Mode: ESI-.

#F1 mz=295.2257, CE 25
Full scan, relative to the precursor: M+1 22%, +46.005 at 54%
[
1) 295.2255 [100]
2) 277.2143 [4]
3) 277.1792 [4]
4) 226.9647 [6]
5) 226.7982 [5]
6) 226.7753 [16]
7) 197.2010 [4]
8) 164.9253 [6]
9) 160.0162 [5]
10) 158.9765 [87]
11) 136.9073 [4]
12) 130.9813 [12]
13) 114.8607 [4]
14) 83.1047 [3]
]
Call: Reads as inorganic or metal-containing ion. Estimated probability 0.80. RT 15.3 min.

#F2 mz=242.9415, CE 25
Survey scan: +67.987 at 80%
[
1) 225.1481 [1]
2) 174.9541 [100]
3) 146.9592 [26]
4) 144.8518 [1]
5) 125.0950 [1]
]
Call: Reads as inorganic or metal-containing ion. This scan alone may not settle the call. Estimated probability 0.78. RT 15.3 min.

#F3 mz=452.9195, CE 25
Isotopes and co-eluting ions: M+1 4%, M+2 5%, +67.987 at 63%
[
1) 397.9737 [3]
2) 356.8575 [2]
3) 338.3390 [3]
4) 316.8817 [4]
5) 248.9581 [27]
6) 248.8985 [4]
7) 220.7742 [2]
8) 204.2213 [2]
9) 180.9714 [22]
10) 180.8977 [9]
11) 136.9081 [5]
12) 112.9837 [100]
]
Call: Reads as inorganic or metal-containing ion. Estimated probability 0.80. RT 15.3 min.

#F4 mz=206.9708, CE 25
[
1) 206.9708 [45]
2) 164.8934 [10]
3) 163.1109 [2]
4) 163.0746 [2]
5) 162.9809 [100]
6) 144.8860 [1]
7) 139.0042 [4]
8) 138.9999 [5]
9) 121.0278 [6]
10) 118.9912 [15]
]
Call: Reads as inorganic or metal-containing ion. Estimated probability 0.80. RT 15.3 min.

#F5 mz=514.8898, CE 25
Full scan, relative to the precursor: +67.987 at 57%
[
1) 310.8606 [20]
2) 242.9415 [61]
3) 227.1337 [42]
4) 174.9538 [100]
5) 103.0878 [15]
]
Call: Reads as inorganic or metal-containing ion. Estimated probability 0.80. RT 15.3 min.

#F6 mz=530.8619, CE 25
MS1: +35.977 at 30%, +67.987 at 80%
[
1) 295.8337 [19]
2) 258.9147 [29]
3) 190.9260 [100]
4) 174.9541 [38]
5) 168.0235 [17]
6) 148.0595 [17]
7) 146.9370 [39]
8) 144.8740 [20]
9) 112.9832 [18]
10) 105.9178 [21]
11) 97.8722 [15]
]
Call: Reads as inorganic or metal-containing ion. Estimated probability 0.80. RT 15.3 min.

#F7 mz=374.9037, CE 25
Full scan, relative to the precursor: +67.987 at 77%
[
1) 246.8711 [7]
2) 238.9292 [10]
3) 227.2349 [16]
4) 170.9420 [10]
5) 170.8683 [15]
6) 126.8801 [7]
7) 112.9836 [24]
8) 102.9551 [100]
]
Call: Likely salt cluster ion: C5H5O10ClNa5-. This scan alone may not settle the call. Estimated probability 0.95. RT 15.3 min.

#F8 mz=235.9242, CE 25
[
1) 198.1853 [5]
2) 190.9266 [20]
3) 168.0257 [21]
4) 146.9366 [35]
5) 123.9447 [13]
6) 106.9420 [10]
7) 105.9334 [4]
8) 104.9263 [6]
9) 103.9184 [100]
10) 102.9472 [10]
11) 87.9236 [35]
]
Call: Reads as inorganic or metal-containing ion. Estimated probability 0.80. RT 15.3 min.

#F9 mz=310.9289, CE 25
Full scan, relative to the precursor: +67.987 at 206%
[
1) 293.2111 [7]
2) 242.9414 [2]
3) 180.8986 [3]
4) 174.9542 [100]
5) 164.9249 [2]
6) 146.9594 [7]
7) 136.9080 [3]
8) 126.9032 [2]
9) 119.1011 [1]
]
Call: Reads as inorganic or metal-containing ion. Estimated probability 0.80. RT 15.3 min.

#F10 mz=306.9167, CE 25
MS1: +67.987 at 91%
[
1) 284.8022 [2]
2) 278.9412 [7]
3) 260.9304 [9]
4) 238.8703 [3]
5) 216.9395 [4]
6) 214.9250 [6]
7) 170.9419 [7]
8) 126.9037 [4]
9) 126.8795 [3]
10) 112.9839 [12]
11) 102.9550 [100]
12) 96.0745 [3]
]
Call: Reads as inorganic or metal-containing ion. Estimated probability 0.80. RT 15.3 min.

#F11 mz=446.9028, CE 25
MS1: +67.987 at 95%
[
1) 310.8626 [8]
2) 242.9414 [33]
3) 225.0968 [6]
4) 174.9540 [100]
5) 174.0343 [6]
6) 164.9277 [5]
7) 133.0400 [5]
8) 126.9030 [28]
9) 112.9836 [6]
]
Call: Reads as inorganic or metal-containing ion. Estimated probability 0.80. RT 15.3 min.

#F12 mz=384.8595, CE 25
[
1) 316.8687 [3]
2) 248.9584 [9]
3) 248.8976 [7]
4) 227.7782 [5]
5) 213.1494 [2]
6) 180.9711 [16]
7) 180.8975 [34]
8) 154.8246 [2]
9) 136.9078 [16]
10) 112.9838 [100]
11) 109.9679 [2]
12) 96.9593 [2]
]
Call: Reads as inorganic or metal-containing ion. Estimated probability 0.80. The spectrum may be mixed. RT 15.3 min.

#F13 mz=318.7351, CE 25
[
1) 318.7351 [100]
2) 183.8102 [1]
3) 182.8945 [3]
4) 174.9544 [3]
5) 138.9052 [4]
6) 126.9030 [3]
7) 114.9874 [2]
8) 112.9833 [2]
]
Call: Reads as inorganic or metal-containing ion. Estimated probability 0.80. RT 15.3 min.

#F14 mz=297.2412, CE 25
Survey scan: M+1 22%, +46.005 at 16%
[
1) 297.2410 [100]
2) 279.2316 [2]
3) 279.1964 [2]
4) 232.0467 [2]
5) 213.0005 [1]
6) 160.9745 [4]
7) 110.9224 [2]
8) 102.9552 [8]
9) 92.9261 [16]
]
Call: Reads as inorganic or metal-containing ion. Estimated probability 0.80. RT 15.3 min.

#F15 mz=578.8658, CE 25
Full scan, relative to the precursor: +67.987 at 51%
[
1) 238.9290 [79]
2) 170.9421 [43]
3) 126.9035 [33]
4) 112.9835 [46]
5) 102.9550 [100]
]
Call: Reads as inorganic or metal-containing ion. Estimated probability 0.80. RT 15.3 min.

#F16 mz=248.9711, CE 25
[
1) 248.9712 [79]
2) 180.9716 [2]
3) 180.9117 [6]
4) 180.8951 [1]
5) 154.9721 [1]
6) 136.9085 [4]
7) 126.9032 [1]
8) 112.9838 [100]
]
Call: Reads as inorganic or metal-containing ion. This scan alone may not settle the call. Estimated probability 0.78. The spectrum may be mixed. RT 15.3 min.

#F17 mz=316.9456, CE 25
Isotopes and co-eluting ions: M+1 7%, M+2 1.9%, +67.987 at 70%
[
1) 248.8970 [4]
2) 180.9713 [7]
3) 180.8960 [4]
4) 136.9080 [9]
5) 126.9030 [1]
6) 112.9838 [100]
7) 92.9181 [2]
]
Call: Reads as inorganic or metal-containing ion. Estimated probability 0.80. RT 15.3 min.

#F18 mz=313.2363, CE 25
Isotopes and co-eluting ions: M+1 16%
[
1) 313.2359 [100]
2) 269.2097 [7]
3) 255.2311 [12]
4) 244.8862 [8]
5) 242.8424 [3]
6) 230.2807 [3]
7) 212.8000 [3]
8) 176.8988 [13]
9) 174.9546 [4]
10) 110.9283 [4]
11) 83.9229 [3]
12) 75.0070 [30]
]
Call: Tentative composition C18H33O4-. RT 15.4 min.

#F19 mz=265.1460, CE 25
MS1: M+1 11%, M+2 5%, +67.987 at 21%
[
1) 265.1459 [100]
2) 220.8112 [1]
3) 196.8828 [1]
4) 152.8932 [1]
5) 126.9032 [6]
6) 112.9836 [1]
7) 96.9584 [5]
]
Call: Reads as inorganic or metal-containing ion. Estimated probability 0.80. RT 15.4 min.

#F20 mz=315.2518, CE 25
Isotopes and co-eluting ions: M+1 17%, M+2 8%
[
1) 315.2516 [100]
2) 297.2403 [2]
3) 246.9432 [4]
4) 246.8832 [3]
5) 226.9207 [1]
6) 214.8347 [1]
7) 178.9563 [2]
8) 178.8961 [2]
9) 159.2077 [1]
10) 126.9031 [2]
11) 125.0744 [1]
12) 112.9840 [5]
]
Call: Losses from the precursor: H2O to 297.2403. Tentative composition C18H35O4-. This scan alone may not settle the call. RT 15.3 min.

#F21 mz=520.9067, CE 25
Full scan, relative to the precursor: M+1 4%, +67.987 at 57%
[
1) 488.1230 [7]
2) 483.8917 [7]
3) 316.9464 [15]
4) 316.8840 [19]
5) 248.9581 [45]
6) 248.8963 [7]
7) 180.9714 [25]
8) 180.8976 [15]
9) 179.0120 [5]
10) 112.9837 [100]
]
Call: Reads as inorganic or metal-containing ion. Estimated probability 0.80. RT 15.3 min.

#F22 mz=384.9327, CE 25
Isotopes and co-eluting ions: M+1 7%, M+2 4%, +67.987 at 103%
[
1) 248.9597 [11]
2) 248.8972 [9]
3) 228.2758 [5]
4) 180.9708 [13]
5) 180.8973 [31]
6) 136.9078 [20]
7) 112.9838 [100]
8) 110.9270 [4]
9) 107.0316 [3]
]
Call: Reads as inorganic or metal-containing ion. Estimated probability 0.80. RT 15.4 min.

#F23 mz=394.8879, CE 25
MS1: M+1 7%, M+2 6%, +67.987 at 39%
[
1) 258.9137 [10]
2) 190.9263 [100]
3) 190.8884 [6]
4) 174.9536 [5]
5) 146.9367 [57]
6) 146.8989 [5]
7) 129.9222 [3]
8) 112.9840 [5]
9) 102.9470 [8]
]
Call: Reads as inorganic or metal-containing ion. Estimated probability 0.80. RT 15.4 min.

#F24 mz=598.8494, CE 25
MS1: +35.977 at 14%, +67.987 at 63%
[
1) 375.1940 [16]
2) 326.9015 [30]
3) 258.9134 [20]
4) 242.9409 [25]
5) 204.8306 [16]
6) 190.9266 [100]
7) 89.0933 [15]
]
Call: Reads as inorganic or metal-containing ion. Estimated probability 0.80. RT 15.3 min.

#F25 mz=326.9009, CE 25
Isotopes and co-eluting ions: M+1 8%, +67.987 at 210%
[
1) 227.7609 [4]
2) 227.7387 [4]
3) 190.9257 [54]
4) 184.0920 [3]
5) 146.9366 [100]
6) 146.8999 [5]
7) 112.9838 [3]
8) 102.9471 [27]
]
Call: Reads as inorganic or metal-containing ion. Estimated probability 0.80. RT 15.3 min.

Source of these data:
Species: Mus musculus
Acquired on: Thermo Q Exactive Plus Orbitrap
Study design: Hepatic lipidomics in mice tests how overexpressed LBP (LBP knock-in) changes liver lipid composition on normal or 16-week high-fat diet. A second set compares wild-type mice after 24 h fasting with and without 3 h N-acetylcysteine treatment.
Run details: time: 16 weeks; material: liver; treatment: high-fat diet; genotype: LBP overexpression knock-in (LBP KI/KI); method: negative mode, reversed phase C18
Title: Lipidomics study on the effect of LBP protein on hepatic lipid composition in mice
